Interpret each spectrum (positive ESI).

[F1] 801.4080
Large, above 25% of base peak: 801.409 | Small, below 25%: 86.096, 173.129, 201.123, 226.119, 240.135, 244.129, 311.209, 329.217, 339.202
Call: Fragments with one fitting formula: 86.096 C5H12N+. RT = 624 s

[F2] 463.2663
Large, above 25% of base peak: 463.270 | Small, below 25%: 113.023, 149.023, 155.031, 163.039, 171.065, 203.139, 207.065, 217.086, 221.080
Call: Tentative formulas, best first: C24H40NaO7+ 0.24. Fragments with one fitting formula: 171.065 C8H11O4+, 113.023 C5H5O3+. RT = 1050 s

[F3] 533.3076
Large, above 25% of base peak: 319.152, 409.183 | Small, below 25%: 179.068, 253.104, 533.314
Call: Tentative composition C28H46NaO8+. A better scan would help confirm this. (p = 0.74). RT = 1173 s.
Peak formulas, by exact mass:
- 179.068 C8H12NaO3+
- 253.104 C11H18NaO5+
- 319.152 C16H24NaO5+
- 409.183 C19H30NaO8+ loss of C9H16
- 533.314 C28H46NaO8+ precursor

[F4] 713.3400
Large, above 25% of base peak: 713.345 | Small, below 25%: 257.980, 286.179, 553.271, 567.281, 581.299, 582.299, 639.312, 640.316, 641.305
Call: Precursor loses C5H8O4 to 581.299, C6H10O4 to 567.281. RT = 1242 s

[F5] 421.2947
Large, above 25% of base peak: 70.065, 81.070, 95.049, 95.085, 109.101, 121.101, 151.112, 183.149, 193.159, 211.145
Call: Fragments with one fitting formula: 151.112 C10H15O+, 121.101 C9H13+, 109.101 C8H13+, 95.085 C7H11+, 95.049 C6H7O+, 81.070 C6H9+, 70.065 C4H8N+. RT = 1254 s

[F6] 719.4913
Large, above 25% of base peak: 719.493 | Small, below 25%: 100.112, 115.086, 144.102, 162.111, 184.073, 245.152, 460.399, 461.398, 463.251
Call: Fragments with one fitting formula: 144.102 C7H14NO2+, 100.112 C6H14N+. RT = 1265 s

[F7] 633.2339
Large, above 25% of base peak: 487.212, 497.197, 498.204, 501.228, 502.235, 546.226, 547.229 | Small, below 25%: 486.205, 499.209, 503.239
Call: Tentative formulas, best first: C36H33N4O7+ 0.10. RT = 1279 s

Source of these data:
Source given for the study: environmental samples
Instrument: Q Exactive
Preparation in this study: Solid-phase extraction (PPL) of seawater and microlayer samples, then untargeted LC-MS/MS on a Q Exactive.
Extract: solid-phase extraction (PPL)
Setting: seaspray mesocosm
Material: dissolved organic matter
Project: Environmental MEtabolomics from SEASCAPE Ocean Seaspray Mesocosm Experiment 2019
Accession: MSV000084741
